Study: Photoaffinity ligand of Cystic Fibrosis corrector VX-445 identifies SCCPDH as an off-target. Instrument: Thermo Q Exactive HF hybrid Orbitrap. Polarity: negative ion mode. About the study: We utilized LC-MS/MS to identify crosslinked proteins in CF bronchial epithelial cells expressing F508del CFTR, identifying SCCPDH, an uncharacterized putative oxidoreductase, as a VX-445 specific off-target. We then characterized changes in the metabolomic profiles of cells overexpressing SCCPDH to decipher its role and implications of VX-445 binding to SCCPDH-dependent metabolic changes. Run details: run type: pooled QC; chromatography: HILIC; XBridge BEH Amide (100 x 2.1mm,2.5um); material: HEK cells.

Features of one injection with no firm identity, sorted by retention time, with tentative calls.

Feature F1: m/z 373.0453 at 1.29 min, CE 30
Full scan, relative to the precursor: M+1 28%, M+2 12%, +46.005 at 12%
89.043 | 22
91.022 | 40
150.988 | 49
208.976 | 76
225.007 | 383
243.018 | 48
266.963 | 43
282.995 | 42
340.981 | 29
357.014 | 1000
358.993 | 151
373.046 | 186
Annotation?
Candidate ion formulas, none certain: C12H13N4O8S-, score 0.23. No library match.

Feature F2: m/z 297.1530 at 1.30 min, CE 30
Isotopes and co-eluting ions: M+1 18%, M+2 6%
149.009 | 12
183.011 | 77 (C8H7O3S- loss of C8H18)
184.019 | 20
216.009 | 7
264.985 | 12
281.017 | 5
297.153 | 1000 (C16H25O3S- (precursor))
Best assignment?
Tentatively 4-decan-3-ylbenzenesulfonic acid, CCCCCCCC(CC)c1ccc(S(=O)(=O)O)cc1 or a related isomer (C16H26O3S, [M-H]-).
Structure candidates for C16H26O3S [M-H]-, most likely first: 4-decan-3-ylbenzenesulfonic acid, CCCCCCCC(CC)c1ccc(S(=O)(=O)O)cc1 8% | 4-decan-2-ylbenzenesulfonic acid, CCCCCCCCC(C)c1ccc(S(=O)(=O)O)cc1 3% | not listed 89%

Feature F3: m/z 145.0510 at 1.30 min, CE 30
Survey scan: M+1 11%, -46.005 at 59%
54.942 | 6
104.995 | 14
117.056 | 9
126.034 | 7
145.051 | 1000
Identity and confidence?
Tentative composition C6H9O4-.

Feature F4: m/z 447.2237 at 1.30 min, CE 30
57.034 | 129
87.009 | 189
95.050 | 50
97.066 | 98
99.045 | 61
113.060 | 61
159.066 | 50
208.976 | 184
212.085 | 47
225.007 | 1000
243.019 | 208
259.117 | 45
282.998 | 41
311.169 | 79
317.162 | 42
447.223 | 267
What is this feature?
No formula scored well. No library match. The spectrum may be mixed.

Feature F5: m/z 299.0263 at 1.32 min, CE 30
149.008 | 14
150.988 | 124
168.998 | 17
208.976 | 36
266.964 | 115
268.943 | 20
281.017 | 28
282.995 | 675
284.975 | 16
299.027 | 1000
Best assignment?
Candidate ion formulas, none certain: C7H12N2O9P-, score 0.16. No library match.

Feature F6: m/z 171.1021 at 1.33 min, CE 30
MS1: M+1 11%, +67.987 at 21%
57.034 | 98 (C3H5O- loss of C6H10O2)
59.014 | 132 (C2H3O2- loss of C7H12O)
71.050 | 82 (C4H7O- loss of C5H8O2)
73.029 | 393 (C3H5O2- loss of C6H10O)
83.050 | 79 (C5H7O- loss of C4H8O2)
85.066 | 71 (C5H9O- loss of C4H6O2)
92.996 | 359
99.081 | 66 (C6H11O- loss of C3H4O2)
104.995 | 392
111.081 | 736 (C7H11O- loss of C2H4O2)
120.990 | 152
127.076 | 78 (C7H11O2- loss of C2H4O)
127.112 | 232 (C8H15O- loss of CO2)
134.865 | 360
136.862 | 396
142.992 | 428
153.091 | 776 (C9H13O2- loss of H2O)
171.102 | 1000 (C9H15O3- (precursor))
Identity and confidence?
Tentative composition C9H15O3-.

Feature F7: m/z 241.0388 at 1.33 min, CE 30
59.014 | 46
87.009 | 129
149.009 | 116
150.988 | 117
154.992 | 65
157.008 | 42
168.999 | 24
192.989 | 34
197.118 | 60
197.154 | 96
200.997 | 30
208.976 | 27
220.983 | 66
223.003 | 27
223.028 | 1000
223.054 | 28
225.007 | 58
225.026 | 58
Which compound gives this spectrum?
Losses from the precursor: H2O to 223.028. Candidate ion formulas, none certain: C7H13O7S-, score 0.30. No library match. The spectrum may be mixed.

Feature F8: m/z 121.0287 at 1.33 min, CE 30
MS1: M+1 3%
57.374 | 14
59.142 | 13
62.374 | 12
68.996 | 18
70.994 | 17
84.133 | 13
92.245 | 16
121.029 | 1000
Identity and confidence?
Composition C7H5O2-; not identified further. A better scan would help confirm this.

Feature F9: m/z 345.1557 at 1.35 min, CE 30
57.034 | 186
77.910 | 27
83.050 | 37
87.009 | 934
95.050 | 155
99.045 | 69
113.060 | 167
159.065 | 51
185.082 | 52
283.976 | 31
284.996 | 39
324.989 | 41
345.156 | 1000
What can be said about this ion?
Candidate ion formulas, none certain: C16H25O8-, score 0.76. Under C16H25O8-: fragments: 185.082 C9H13O4-, 159.065 C7H11O4-, 113.060 C6H9O2-, 99.045 C5H7O2-, 95.050 C6H7O-, 87.009 C3H3O3-, 57.034 C3H5O-. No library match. The spectrum may be mixed.

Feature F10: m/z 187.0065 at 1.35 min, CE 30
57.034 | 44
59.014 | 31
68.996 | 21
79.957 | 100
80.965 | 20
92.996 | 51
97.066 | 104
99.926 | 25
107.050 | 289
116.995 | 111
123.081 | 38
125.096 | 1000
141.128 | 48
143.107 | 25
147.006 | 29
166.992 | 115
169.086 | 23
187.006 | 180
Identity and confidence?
Likely formula C7H8O4S ([M-H]-, ion C7H7O4S-). Much of the strong signal is not assigned to this ion. The spectrum may be mixed.

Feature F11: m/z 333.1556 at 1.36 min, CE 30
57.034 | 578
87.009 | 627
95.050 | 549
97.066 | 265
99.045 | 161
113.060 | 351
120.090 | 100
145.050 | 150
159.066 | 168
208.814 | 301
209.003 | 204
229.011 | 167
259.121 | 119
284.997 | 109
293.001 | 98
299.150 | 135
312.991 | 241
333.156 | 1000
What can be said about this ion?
Candidate ion formulas, none certain: C15H25O8-, score 0.60; C16H21N4O4-, score 0.26. Under C15H25O8-: assigned ions: 159.066 C7H11O4-, 145.050 C6H9O4-, 113.060 C6H9O2-, 99.045 C5H7O2-, 97.066 C6H9O-, 95.050 C6H7O-, 87.009 C3H3O3-, 57.034 C3H5O-. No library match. The spectrum may be mixed.

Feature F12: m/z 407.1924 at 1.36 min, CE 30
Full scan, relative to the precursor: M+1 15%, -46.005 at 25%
57.034 | 638 (C3H5O-)
62.076 | 119
87.008 | 385 (C3H3O3-)
95.050 | 313 (C6H7O-)
97.065 | 252 (C6H9O-)
113.060 | 426 (C6H9O2-)
145.052 | 151 (C6H9O4-)
159.066 | 173 (C7H11O4-)
174.210 | 144
211.971 | 226
259.119 | 198 (C12H19O6- loss of C6H12O4)
334.989 | 136
407.189 | 1000 (C18H31O10- (precursor))
What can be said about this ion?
Tentative composition C18H31O10-. A better scan would help confirm this.

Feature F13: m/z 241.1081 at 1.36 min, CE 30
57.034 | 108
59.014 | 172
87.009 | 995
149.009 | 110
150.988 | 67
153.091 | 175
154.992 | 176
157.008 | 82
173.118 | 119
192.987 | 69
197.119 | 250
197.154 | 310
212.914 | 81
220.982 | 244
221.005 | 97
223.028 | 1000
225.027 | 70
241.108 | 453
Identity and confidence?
Tentative composition C12H17O5-. This ion alone may not settle the call. The spectrum may be mixed.

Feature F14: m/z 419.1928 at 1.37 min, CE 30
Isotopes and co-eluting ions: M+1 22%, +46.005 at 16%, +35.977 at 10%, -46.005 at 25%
57.034 | 193 (C3H5O-)
87.009 | 527 (C3H3O3-)
95.050 | 162 (C6H7O-)
97.066 | 143 (C6H9O-)
99.045 | 176 (C5H7O2-)
113.060 | 196 (C6H9O2-)
145.050 | 89 (C6H9O4-)
199.098 | 78 (C10H15O4-)
209.831 | 148
248.797 | 51
255.006 | 96
259.118 | 78 (C12H19O6- loss of C7H12O4)
266.986 | 78
318.981 | 67
344.098 | 60
419.193 | 1000 (C19H31O10- (precursor))
Which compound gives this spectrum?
Tentative composition C19H31O10-. The call may need more than this one scan.

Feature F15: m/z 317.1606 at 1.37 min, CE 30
57.034 | 543 (C3H5O-)
58.933 | 71
59.014 | 100 (C2H3O2-)
78.101 | 61
87.009 | 303 (C3H3O3-)
95.050 | 235 (C6H7O-)
99.045 | 1000 (C5H7O2-)
113.060 | 175 (C6H9O2-)
127.039 | 67 (C6H7O3- loss of C9H18O4)
192.992 | 87
228.989 | 79
256.985 | 233
259.118 | 154 (C12H19O6- loss of C3H6O)
271.119 | 149 (C13H19O6- loss of C2H6O)
276.989 | 149
296.998 | 116
317.161 | 607 (C15H25O7- (precursor))
Identity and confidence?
Tentative composition C15H25O7-. The call may need more than this one scan. The spectrum may be mixed.

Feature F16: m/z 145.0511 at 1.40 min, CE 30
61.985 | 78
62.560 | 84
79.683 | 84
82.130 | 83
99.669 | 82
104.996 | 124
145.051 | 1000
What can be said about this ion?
Composition C6H9O4-; not identified further. A better scan would help confirm this. The spectrum may be mixed.

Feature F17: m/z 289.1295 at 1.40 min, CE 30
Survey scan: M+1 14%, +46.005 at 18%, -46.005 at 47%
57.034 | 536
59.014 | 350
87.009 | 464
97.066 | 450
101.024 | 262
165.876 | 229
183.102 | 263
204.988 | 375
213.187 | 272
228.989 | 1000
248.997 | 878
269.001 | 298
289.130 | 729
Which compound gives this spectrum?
Tentative composition C13H21O7-. The call may need more than this one scan.

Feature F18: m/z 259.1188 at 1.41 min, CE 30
57.034 | 156 (C3H5O-)
59.013 | 746 (C2H3O2-)
71.014 | 83 (C3H3O2- loss of C9H16O4)
87.009 | 850 (C3H3O3- loss of C9H16O3)
97.066 | 107 (C6H9O- loss of C6H10O5)
111.081 | 86 (C7H11O- loss of C5H8O5)
145.050 | 100 (C6H9O4- loss of C6H10O2)
150.998 | 91
153.057 | 89 (C8H9O3- loss of C4H10O3)
154.992 | 269
174.998 | 190
185.117 | 137 (C10H17O3- loss of C2H2O3)
218.986 | 97
222.842 | 110
227.094 | 81 (C11H15O5- loss of CH4O)
230.986 | 121
238.993 | 225
259.119 | 1000 (C12H19O6- (precursor))
Annotation?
Tentative composition C12H19O6-. The spectrum may be mixed.

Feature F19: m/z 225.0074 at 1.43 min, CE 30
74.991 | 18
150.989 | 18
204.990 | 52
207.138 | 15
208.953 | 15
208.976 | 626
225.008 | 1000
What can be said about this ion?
Candidate ion formulas, none certain: C6H9O7S-, score 0.27. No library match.

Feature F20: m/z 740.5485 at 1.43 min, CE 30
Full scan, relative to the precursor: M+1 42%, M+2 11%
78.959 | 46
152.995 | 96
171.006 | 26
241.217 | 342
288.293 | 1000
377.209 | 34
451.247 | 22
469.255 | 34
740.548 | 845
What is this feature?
Candidate ion formulas, none certain: C38H79NO10P-, score 0.43. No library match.

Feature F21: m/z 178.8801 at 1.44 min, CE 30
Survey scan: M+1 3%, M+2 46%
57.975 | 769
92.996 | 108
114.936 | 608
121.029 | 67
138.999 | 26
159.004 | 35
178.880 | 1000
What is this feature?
Likely inorganic or metal-containing ion.

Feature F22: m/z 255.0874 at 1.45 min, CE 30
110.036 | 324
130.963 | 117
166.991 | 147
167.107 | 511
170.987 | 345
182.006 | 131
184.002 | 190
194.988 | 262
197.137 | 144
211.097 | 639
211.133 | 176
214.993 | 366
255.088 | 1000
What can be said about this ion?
Likely formula C12H16O6 ([M-H]-, ion C12H15O6-). The spectrum may be mixed.

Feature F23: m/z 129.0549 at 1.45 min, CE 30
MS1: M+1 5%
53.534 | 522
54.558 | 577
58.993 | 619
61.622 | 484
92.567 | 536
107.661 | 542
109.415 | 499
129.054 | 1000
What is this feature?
Composition C6H9O3-; not identified further. A better scan would help confirm this. Much of the strong signal is not assigned to this ion.

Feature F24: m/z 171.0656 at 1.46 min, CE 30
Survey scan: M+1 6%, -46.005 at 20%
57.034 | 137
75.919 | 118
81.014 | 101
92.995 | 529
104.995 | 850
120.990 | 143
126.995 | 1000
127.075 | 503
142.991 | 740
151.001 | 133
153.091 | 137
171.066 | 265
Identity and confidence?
Losses from the precursor: CO2 to 127.075. No formula scored well. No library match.

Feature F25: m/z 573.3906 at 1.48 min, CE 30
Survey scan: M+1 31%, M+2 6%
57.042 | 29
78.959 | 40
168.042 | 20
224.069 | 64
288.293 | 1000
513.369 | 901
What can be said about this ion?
Losses from the precursor: C2H4O2 to 513.369. Candidate ion formulas, none certain: C31H58O7P-, score 0.51; C33H53N2O6-, score 0.27. Top candidate: [M-H]- of C31H59O7P. Under C31H58O7P-: fragment formulas: 513.369 C29H54O5P-, 78.959 O3P-. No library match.
